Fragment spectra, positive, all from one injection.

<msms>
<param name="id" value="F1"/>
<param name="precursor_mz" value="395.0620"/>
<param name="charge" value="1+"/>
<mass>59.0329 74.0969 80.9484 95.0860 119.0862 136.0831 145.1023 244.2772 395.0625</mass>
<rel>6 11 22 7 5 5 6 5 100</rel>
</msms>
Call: Small ions: 119.0862 C9H11+, 95.0860 C7H11+, 74.0969 C4H12N+. No confident formula. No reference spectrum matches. Observed at 588 s.

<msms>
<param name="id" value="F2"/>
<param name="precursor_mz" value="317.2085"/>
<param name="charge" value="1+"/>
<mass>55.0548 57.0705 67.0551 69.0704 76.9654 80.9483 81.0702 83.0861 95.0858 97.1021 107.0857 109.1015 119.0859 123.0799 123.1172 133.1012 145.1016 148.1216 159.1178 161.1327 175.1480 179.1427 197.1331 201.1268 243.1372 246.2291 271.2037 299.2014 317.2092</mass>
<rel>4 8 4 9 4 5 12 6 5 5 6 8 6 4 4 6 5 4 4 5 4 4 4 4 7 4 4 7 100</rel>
<annotation>"C4H7+" "C4H9+" "C5H7+" "C5H9+" "" "" "C6H9+" "C6H11+" "C7H11+" "C7H13+" "C8H11+" "C8H13+" "C9H11+" "C8H11O+" "C9H15+" "C10H13+" "C11H13+" "" "C12H15+" "C12H17+" "C13H19+" "C12H19O+" "C15H17+" "" "" "" "C17H28NaO+" "" "C18H30NaO3+ precursor"</annotation>
</msms>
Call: Best ion formula, uncertain: C18H30NaO3+. The call may need more than this one scan. Observed at 605 s.

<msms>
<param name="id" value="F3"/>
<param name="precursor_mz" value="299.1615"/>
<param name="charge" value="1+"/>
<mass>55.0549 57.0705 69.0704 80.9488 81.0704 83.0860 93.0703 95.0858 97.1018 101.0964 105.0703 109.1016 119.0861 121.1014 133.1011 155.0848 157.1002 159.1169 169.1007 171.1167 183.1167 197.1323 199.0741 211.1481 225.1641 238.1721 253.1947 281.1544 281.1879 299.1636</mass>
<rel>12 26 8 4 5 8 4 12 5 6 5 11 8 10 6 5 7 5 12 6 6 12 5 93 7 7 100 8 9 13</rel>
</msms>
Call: Ion formula C12H28O6P+; adduct and structure open. A better scan would help confirm this. Some main peaks are unassigned, so the spectrum may be mixed. Observed at 606 s.

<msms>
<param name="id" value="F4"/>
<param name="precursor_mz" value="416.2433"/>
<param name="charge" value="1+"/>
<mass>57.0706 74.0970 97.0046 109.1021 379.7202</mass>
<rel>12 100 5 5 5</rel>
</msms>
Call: Small ions: 74.0970 C4H12N+. Formula candidates: C24H34NO5+, score 0.45. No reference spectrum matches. Observed at 609 s.

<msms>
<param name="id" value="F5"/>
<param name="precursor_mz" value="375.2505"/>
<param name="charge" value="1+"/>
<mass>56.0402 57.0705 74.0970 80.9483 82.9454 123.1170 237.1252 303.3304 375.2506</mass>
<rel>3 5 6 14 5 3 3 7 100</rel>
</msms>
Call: Small ions: 123.1170 C9H15+, 74.0970 C4H12N+. No confident formula. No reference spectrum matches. Observed at 622 s.

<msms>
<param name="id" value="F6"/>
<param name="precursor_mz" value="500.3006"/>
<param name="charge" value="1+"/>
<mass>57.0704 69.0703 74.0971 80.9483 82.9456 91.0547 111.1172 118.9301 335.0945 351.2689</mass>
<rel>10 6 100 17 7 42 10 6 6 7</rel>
<annotation>"C4H9+" "C5H9+" "C4H12N+" "" "" "C7H7+" "C8H15+" "" "" "C25H35O+"</annotation>
</msms>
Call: Best ion formula, uncertain: C29H42NO6+. Observed at 644 s.

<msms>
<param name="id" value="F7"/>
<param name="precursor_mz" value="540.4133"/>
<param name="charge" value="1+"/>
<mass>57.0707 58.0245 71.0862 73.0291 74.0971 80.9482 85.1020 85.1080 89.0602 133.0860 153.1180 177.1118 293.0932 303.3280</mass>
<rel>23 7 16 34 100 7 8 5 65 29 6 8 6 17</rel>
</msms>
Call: Small ions: 133.0860 C6H13O3+, 89.0602 C4H9O2+, 74.0971 C4H12N+, 73.0291 C3H5O2+, 71.0862 C5H11+. Often a marker: 133.0860 (polyethylene glycol unit), 89.0602 (polyethylene glycol unit); isomers are possible. No confident formula. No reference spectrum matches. Observed at 646 s.

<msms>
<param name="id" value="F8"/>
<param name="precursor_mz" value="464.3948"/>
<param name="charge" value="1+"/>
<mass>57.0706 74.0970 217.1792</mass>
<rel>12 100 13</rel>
<annotation>"C4H9+" "C4H12N+" ""</annotation>
</msms>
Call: Best ion formula, uncertain: C25H54NO6+. Another ion of the same compound would help confirm this. Observed at 649 s.

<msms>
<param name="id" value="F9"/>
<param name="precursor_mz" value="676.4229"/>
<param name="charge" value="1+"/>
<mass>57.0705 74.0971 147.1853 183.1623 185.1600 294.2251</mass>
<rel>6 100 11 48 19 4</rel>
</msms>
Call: Small ions: 74.0971 C4H12N+, 57.0705 C4H9+. No confident formula. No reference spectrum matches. Observed at 655 s.

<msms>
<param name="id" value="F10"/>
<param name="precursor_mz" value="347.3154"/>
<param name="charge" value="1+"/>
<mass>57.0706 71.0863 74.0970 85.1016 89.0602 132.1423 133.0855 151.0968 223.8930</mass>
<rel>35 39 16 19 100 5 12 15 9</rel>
<annotation>"C4H9+" "C5H11+" "" "C6H13+" "" "" "" "C6H15O4+" ""</annotation>
</msms>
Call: Likely 2-[2-(2-tetradecoxyethoxy)ethoxy]ethanol, CCCCCCCCCCCCCCOCCOCCOCCO or a close isomer (C20H42O4, [M+H]+). Observed at 659 s.
Structure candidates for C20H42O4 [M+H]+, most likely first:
2-[2-(2-tetradecoxyethoxy)ethoxy]ethanol, CCCCCCCCCCCCCCOCCOCCOCCO (0.70)
something else (0.30)

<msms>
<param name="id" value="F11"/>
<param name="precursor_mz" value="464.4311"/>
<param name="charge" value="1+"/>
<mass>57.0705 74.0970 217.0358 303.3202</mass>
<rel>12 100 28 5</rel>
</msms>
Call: Small ions: 74.0970 C4H12N+, 57.0705 C4H9+. No confident formula. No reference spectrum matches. Observed at 669 s.

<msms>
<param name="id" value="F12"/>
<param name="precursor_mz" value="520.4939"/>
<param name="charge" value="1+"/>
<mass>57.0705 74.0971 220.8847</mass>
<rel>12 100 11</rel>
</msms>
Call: Small ions: 74.0971 C4H12N+, 57.0705 C4H9+. No confident formula. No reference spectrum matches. Observed at 720 s.

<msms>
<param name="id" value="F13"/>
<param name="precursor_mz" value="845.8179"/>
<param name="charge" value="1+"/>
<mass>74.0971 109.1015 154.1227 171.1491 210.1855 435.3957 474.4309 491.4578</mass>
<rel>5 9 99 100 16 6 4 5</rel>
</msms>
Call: Small ions: 154.1227 C9H16NO+, 109.1015 C8H13+, 74.0971 C4H12N+. No confident formula. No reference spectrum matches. Observed at 781 s.

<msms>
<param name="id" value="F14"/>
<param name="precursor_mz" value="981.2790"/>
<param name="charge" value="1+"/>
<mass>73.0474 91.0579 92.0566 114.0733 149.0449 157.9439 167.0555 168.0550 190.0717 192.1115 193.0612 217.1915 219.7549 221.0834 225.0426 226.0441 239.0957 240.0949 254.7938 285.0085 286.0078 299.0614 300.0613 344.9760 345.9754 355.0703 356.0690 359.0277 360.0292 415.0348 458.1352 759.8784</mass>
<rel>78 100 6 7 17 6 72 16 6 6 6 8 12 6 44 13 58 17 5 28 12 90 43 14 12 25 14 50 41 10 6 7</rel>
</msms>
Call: Likely siloxane background ion. Observed at 805 s.

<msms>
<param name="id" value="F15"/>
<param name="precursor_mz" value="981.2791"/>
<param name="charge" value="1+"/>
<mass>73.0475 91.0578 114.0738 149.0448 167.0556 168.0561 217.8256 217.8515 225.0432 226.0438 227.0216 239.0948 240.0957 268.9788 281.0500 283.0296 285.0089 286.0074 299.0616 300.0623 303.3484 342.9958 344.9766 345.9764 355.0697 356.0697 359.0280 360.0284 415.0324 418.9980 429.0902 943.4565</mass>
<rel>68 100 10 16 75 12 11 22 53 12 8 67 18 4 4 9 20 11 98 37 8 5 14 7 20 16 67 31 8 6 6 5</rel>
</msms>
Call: Likely siloxane background ion. Observed at 828 s.

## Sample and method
Source given for the study: environmental samples
Instrument: Q Exactive
Time: start (T0)
Material: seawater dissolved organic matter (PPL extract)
Depth: 125m
Method: LC-MS/MS positive mode, Q Exactive
Setting: shipboard incubation experiment
Dataset: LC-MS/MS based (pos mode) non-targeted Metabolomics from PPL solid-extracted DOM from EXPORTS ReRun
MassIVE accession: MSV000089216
